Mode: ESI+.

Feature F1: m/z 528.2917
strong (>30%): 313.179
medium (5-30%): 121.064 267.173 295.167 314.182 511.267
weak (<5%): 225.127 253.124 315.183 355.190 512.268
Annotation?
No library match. Tentative formulas, best first: C25H42N3O9+, score 0.38; C29H42N3O4S+, score 0.10. It comes off at 335 s.

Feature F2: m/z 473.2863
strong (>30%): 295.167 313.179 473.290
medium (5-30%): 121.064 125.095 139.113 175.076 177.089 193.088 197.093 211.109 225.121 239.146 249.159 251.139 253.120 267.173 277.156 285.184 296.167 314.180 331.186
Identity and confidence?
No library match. Tentative formulas, best first: C23H41N2O8+, score 0.13. It comes off at 337 s.

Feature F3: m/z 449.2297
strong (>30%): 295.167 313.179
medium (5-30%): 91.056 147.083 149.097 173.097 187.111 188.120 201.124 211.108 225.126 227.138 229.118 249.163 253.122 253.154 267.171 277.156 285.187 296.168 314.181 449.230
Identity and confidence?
Ion formula probably C28H33O5+. Confidence 0.51. It comes off at 324 s.
Assigned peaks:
  91.056 = C7H7+
  149.097 = C10H13O+
  173.097 = C12H13O+
  187.111 = C13H15O+
  225.126 = C16H17O+
  249.163 = C19H21+
  253.122 = C17H17O2+
  267.171 = C19H23O+
  277.156 = C20H21O+
  285.187 = C19H25O2+
  295.167 = C20H23O2+
  313.179 = C20H25O3+
  449.230 = C28H33O5+ (precursor)

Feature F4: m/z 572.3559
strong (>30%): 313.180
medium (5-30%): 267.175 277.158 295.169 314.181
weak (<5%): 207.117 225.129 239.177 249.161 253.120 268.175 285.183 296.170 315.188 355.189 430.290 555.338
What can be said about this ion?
Ion formula probably C33H50NO7+. Confidence 0.50. It comes off at 568 s.
Assigned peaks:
  267.175 = C19H23O+
  277.158 = C20H21O+
  285.183 = C19H25O2+
  295.169 = C20H23O2+
  313.180 = C20H25O3+

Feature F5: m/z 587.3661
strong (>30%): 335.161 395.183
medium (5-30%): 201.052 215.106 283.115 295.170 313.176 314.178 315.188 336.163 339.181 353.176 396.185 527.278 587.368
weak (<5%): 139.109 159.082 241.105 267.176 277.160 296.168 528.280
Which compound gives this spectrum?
Ion formula probably C33H51N2O7+. This ion alone may not settle the call. Confidence 0.82. It comes off at 509 s.
Assigned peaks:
  215.106 = C14H15O2+
  267.176 = C19H23O+
  277.160 = C20H21O+
  283.115 = C14H19O6+
  295.170 = C20H23O2+
  335.161 = C17H23N2O5+
  339.181 = C18H27O6+
  353.176 = C22H25O4+
  395.183 = C19H27N2O7+
  587.368 = C33H51N2O7+ (precursor)

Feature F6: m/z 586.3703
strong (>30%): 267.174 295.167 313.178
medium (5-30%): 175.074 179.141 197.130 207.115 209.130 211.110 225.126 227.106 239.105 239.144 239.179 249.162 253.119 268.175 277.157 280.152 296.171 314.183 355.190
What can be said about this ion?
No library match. Tentative formulas, best first: C34H52NO7+, score 0.10. It comes off at 543 s.

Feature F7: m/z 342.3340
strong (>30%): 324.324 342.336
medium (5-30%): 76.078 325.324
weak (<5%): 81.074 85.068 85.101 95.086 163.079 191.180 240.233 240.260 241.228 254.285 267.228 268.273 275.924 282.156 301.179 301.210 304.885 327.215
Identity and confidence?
Likely formula C21H43NO2 ([M+H]+, ion C21H44NO2+). It comes off at 540 s.

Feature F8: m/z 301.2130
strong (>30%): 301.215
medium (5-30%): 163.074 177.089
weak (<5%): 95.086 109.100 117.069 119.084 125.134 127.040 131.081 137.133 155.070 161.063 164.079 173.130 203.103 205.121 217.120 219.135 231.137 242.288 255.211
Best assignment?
Likely formula C20H28O2 ([M+H]+, ion C20H29O2+). Confidence 0.77. It comes off at 373 s.
Assigned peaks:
  95.086 = C7H11+
  109.100 = C8H13+
  117.069 = C9H9+
  119.084 = C9H11+
  125.134 = C9H17+
  137.133 = C10H17+
  163.074 = C10H11O2+
  177.089 = C11H13O2+
  205.121 = C13H17O2+
  217.120 = C14H17O2+
  219.135 = C14H19O2+
  231.137 = C15H19O2+
  255.211 = C19H27+
  301.215 = C20H29O2+ (precursor)
Chance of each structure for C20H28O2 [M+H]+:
  Jolkinolide E, CC1=C2C=C3CCC4C(C)(C)CCCC4(C)C3CC2OC1=O 0.09
  CC1(C)CCCC2(C)C3CC(C4=CCOC4=O)CC3=CCC12 0.04
  something else 0.87

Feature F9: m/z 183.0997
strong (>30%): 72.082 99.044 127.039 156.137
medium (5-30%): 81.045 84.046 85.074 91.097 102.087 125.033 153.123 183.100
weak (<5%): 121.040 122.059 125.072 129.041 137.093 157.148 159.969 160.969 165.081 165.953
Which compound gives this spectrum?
Ion formula probably C10H15O3+. Possibly formed in the source. Much of the strong signal is not assigned to this ion. It comes off at 515 s.

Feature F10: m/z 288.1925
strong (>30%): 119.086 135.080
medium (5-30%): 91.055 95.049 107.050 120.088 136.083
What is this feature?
Ion formula probably C18H26NO2+. Confidence 0.51. It comes off at 382 s.
Assigned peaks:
  91.055 = C7H7+
  95.049 = C6H7O+
  107.050 = C7H7O+
  119.086 = C9H11+
  135.080 = C9H11O+
Chance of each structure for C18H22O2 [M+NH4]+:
  Dicumyl peroxide, CC(C)(OOC(C)(C)c1ccccc1)c1ccccc1 0.14
  something else 0.86

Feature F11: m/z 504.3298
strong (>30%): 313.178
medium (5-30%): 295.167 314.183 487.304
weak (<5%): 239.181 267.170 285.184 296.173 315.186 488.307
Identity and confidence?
Ion formula probably C27H47NNaO6+. This ion alone may not settle the call. Confidence 0.84. It comes off at 392 s.
Assigned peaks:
  313.178 = C18H26NaO3+
  487.304 = C27H44NaO6+

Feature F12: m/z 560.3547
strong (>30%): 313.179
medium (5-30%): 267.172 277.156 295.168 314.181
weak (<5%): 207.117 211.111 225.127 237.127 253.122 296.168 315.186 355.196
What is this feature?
Ion formula probably C32H50NO7+. Confidence 0.65. It comes off at 519 s.
Assigned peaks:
  267.172 = C19H23O+
  277.156 = C20H21O+
  295.168 = C20H23O2+
  313.179 = C20H25O3+

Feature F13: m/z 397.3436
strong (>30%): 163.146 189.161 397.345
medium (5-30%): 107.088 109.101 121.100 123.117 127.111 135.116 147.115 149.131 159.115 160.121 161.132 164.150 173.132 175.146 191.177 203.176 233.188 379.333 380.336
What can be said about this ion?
Ion formula probably C28H45O+. Confidence 0.51. It comes off at 554 s.
Assigned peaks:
  109.101 = C8H13+
  121.100 = C9H13+
  123.117 = C9H15+
  127.111 = C8H15O+
  135.116 = C10H15+
  147.115 = C11H15+
  149.131 = C11H17+
  159.115 = C12H15+
  161.132 = C12H17+
  163.146 = C12H19+
  173.132 = C13H17+
  175.146 = C13H19+
  189.161 = C14H21+
  191.177 = C14H23+
  233.188 = C16H25O+
  379.333 = C28H43+
  397.345 = C28H45O+ (precursor)

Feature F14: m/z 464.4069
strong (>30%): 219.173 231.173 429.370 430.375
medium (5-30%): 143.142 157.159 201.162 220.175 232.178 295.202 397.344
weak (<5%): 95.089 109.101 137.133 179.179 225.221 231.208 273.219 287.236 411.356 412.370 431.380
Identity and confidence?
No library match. Tentative formulas, best first: C29H54NO3+, score 0.39. Neutral losses: H2O + NH3 to 429.370. It comes off at 425 s.

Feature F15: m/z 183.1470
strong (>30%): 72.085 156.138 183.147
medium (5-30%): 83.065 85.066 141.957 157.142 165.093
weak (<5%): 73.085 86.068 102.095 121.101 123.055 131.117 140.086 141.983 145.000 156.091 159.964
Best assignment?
Likely formula C10H18N2O ([M+H]+, ion C10H19N2O+). A better scan would help confirm this. Confidence 0.85. It comes off at 484 s.
Assigned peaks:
  85.066 = C5H9O+
  156.138 = C9H18NO+
  183.147 = C10H19N2O+ (precursor)
Chance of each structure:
  N-(1-cyano-2-methylpropyl)-3-methylbutanamide, CC(C)CC(=O)NC(C#N)C(C)C as [M+H]+ 0.07
  Valrocemide, CCCC(CCC)C(=O)NCC(N)=O as [M+H-H2O]+ 0.03
  N-(1-cyano-2-methylpropyl)-2,2-dimethylpropanamide, CC(C)C(C#N)NC(=O)C(C)(C)C as [M+H]+ 0.03
  something else 0.87

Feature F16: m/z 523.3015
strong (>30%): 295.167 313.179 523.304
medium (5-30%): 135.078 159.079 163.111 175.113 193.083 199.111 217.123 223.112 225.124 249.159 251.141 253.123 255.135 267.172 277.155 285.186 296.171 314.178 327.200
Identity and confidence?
Ion formula probably C30H44NaO6+. This ion alone may not settle the call. Confidence 0.71. It comes off at 397 s.
Assigned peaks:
  175.113 = C12H15O+
  193.083 = C9H14NaO3+
  217.123 = C14H17O2+
  223.112 = C16H15O+
  225.124 = C14H18NaO+
  253.123 = C17H17O2+
  285.186 = C19H25O2+
  523.304 = C30H44NaO6+ (precursor)

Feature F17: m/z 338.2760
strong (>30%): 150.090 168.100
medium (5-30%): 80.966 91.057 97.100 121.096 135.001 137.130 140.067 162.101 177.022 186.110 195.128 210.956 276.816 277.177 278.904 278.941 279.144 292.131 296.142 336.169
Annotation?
Ion formula probably C19H36N3O2+. This ion alone may not settle the call. Confidence 0.68. It comes off at 384 s.
Assigned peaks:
  97.100 = C7H13+
  121.096 = C4H13N2O2+
  150.090 = C9H12NO+
  162.101 = C9H12N3+
  168.100 = C9H14NO2+

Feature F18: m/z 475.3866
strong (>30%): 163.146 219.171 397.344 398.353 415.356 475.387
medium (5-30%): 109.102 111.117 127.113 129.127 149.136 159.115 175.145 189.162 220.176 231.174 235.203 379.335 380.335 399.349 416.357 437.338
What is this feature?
Ion formula probably C29H51N2O3+. Confidence 0.51. It comes off at 553 s.
Assigned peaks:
  109.102 = C8H13+
  111.117 = C8H15+
  127.113 = C8H15O+
  129.127 = C8H17O+
  159.115 = C12H15+
  163.146 = C12H19+
  175.145 = C8H19N2O2+
  189.162 = C14H21+
  219.171 = C10H23N2O3+
  231.174 = C16H23O+
  415.356 = C28H47O2+
  475.387 = C29H51N2O3+ (precursor)

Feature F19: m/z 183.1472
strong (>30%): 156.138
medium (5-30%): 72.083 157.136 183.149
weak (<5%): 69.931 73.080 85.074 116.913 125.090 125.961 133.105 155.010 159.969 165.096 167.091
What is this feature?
Likely formula C10H18N2O ([M+H]+, ion C10H19N2O+). A better scan would help confirm this. Confidence 0.81. It comes off at 459 s.
Assigned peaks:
  156.138 = C9H18NO+
  183.149 = C10H19N2O+ (precursor)
Chance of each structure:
  N-(1-cyano-2-methylpropyl)-3-methylbutanamide, CC(C)CC(=O)NC(C#N)C(C)C as [M+H]+ 0.07
  Valrocemide, CCCC(CCC)C(=O)NCC(N)=O as [M+H-H2O]+ 0.03
  N-(1-cyano-2-methylpropyl)-2,2-dimethylpropanamide, CC(C)C(C#N)NC(=O)C(C)(C)C as [M+H]+ 0.03
  something else 0.87

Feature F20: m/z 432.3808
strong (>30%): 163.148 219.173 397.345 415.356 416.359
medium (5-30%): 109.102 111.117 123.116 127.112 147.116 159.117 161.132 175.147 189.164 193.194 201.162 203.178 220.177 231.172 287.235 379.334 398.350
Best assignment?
Likely formula C28H46O2 ([M+NH4]+, ion C28H50NO2+). Likely class: Steroids and steroid derivatives. Confidence 0.85. It comes off at 555 s.
Assigned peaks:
  109.102 = C8H13+
  111.117 = C8H15+
  123.116 = C9H15+
  127.112 = C8H15O+
  147.116 = C11H15+
  159.117 = C12H15+
  161.132 = C12H17+
  163.148 = C12H19+
  175.147 = C13H19+
  189.164 = C14H21+
  193.194 = C14H25+
  201.162 = C15H21+
  203.178 = C15H23+
  219.173 = C15H23O+
  231.172 = C16H23O+
  287.235 = C20H31O+
  379.334 = C28H43+
  397.345 = C28H45O+
  415.356 = C28H47O2+

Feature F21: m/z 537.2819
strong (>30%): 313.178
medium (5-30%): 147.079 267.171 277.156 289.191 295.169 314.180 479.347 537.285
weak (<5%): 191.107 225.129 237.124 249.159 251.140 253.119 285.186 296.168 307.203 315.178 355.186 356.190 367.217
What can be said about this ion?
Likely formula C32H40O7 ([M+H]+, ion C32H41O7+). Confidence 0.76. It comes off at 417 s.
Assigned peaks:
  147.079 = C10H11O+
  267.171 = C19H23O+
  277.156 = C20H21O+
  295.169 = C20H23O2+
  307.203 = C22H27O+
  313.178 = C20H25O3+
  355.186 = C22H27O4+
  537.285 = C32H41O7+ (precursor)

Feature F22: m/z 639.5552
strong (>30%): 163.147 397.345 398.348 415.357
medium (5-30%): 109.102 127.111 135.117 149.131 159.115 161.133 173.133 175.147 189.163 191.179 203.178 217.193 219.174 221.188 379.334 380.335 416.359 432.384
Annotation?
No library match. No confident formula. Low-mass fragments fit 135.117 C10H15+, 109.102 C8H13+. It comes off at 554 s.

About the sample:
Source given for the study: eudicotyledons
Acquired on: Maxis II q-TOF
Preparation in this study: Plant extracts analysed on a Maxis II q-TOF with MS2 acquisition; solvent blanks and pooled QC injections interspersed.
Sample: material: main branch
Study: Various plant parts
Keywords: Euphorbia, LC-MS
